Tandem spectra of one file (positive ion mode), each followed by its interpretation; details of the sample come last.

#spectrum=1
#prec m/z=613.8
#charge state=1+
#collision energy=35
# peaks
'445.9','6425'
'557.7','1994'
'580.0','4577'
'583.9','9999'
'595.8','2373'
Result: Reads as inorganic or metal-containing ion. Confidence 0.65. The spectrum may be mixed. Retention time: 18.4 min.

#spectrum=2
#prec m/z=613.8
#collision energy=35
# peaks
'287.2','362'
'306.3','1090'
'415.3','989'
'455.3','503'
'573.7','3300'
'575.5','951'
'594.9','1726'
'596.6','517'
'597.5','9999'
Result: Reads as inorganic or metal-containing ion. Confidence 0.65. The spectrum may be mixed. Retention time: 18.7 min.

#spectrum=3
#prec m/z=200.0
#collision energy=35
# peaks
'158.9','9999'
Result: Reads as inorganic or metal-containing ion. Confidence 0.65. The spectrum may be mixed. Retention time: 18.9 min.

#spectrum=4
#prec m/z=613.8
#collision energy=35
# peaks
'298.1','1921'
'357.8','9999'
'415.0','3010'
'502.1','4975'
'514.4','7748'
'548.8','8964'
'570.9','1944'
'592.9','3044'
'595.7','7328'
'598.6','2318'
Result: Reads as inorganic or metal-containing ion. Confidence 0.65. The spectrum may be mixed. Retention time: 19.0 min.

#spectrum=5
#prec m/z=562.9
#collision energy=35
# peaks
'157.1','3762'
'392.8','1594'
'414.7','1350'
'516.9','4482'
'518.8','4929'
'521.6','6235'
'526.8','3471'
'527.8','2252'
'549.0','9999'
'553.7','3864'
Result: Reads as inorganic or metal-containing ion. Confidence 0.65. Retention time: 19.6 min.

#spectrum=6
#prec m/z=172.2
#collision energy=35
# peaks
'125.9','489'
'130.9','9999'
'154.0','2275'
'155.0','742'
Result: Best ion formula, uncertain: C10H22NO+. The spectrum may be mixed. Retention time: 19.7 min.

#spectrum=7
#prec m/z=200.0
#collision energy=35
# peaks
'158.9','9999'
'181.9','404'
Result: Reads as inorganic or metal-containing ion. Confidence 0.65. Retention time: 19.7 min.

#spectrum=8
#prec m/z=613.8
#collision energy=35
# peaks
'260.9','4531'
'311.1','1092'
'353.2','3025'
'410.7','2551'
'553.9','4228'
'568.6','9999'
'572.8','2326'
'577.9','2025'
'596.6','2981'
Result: Reads as inorganic or metal-containing ion. Confidence 0.65. The spectrum may be mixed. Retention time: 20.3 min.

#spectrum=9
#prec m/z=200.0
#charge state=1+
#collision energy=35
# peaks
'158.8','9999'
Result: Reads as inorganic or metal-containing ion. Confidence 0.65. Retention time: 20.6 min.

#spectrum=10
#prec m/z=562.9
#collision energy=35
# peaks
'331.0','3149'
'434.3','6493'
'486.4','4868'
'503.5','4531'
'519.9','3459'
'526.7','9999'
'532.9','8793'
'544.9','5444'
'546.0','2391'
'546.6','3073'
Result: Reads as inorganic or metal-containing ion. Confidence 0.65. Retention time: 21.1 min.

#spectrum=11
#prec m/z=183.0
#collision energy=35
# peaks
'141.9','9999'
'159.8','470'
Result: Reads as inorganic or metal-containing ion. Confidence 0.65. The spectrum may be mixed. Retention time: 21.4 min.

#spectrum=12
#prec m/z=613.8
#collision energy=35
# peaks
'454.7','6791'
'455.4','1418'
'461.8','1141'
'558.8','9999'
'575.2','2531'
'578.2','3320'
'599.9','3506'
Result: Reads as inorganic or metal-containing ion. Confidence 0.65. Retention time: 21.5 min.

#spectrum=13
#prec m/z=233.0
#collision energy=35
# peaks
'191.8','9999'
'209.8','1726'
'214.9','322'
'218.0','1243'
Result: Reads as inorganic or metal-containing ion. Confidence 0.65. Retention time: 21.5 min.

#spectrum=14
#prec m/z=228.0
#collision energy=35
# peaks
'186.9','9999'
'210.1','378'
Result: Reads as inorganic or metal-containing ion. Confidence 0.65. Retention time: 21.7 min.

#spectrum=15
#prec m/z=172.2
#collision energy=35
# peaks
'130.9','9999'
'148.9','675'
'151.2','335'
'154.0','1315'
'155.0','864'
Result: Best ion formula, uncertain: C10H22NO+. Retention time: 21.9 min.

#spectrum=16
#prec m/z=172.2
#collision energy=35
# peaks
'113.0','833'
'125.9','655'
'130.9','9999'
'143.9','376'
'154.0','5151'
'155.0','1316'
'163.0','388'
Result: Best ion formula, uncertain: C10H22NO+. Retention time: 22.7 min.

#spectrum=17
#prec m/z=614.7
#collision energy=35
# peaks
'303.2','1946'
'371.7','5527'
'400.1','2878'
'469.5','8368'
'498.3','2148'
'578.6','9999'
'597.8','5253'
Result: Reads as inorganic or metal-containing ion. Confidence 0.65. Retention time: 23.4 min.

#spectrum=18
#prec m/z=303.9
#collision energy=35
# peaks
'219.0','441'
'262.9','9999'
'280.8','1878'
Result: Reads as inorganic or metal-containing ion. Confidence 0.65. The spectrum may be mixed. Retention time: 23.6 min.

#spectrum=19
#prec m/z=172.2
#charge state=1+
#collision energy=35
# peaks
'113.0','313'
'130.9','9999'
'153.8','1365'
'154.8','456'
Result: Best ion formula, uncertain: C10H22NO+. Retention time: 23.7 min.

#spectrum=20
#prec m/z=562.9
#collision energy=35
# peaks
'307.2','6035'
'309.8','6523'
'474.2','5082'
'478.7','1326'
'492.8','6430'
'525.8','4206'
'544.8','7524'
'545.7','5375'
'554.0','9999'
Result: Reads as inorganic or metal-containing ion. Confidence 0.65. Retention time: 23.9 min.

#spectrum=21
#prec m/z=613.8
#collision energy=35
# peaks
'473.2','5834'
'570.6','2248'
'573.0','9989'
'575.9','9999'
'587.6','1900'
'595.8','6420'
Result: Reads as inorganic or metal-containing ion. Confidence 0.65. The spectrum may be mixed. Retention time: 24.8 min.

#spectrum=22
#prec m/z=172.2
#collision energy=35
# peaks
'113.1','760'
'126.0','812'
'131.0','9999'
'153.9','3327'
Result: Best ion formula, uncertain: C10H22NO+. A better scan would help confirm this. Retention time: 25.5 min.

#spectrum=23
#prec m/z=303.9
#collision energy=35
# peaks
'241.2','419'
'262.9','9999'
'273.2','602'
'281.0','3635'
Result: Reads as inorganic or metal-containing ion. Confidence 0.65. Retention time: 25.9 min.

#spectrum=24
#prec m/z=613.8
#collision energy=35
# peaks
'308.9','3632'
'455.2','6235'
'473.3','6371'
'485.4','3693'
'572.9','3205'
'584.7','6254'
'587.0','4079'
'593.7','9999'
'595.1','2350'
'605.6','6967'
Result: Reads as inorganic or metal-containing ion. Confidence 0.65. The spectrum may be mixed. Retention time: 26.5 min.

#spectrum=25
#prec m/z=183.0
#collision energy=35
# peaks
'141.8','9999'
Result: Reads as inorganic or metal-containing ion. Confidence 0.65. Retention time: 27.4 min.

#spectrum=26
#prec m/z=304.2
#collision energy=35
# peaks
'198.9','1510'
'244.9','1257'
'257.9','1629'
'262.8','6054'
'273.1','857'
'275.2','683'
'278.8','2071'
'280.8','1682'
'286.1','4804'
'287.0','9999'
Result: Best ion formula, uncertain: C16H34NO4+. Another ion of the same compound would help confirm this. Retention time: 27.9 min.

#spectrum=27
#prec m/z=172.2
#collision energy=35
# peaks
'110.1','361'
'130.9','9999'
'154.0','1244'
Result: Best ion formula, uncertain: C10H22NO+. Retention time: 28.1 min.

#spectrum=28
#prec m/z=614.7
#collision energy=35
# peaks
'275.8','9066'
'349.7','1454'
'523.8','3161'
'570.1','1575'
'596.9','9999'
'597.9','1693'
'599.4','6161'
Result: Reads as inorganic or metal-containing ion. Confidence 0.65. Retention time: 28.3 min.

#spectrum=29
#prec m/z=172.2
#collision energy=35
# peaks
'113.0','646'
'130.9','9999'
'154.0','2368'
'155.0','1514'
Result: Best ion formula, uncertain: C10H22NO+. The spectrum may be mixed. Retention time: 28.6 min.

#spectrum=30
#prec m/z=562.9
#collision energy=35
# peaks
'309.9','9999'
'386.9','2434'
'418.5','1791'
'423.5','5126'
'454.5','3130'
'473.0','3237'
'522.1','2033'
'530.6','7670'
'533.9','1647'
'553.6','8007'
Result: Reads as inorganic or metal-containing ion. Confidence 0.65. Retention time: 28.6 min.

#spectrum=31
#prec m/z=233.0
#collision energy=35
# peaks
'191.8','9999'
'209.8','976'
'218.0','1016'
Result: Reads as inorganic or metal-containing ion. Confidence 0.80. Retention time: 28.8 min.

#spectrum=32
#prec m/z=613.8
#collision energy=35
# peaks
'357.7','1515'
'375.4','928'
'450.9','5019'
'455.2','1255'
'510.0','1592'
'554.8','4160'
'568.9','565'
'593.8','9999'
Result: Reads as inorganic or metal-containing ion. Confidence 0.65. The spectrum may be mixed. Retention time: 29.0 min.

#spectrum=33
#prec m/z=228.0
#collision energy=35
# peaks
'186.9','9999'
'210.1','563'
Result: Reads as inorganic or metal-containing ion. Confidence 0.65. Retention time: 29.5 min.

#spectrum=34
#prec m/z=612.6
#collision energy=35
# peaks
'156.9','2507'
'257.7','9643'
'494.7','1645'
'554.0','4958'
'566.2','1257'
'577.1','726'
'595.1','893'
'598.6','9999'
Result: Reads as inorganic or metal-containing ion. Confidence 0.65. Retention time: 29.7 min.

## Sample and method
Acquired on: LTQ-FT (Thermo Fisher Scientific)
Run details: blank or medium control
Dataset: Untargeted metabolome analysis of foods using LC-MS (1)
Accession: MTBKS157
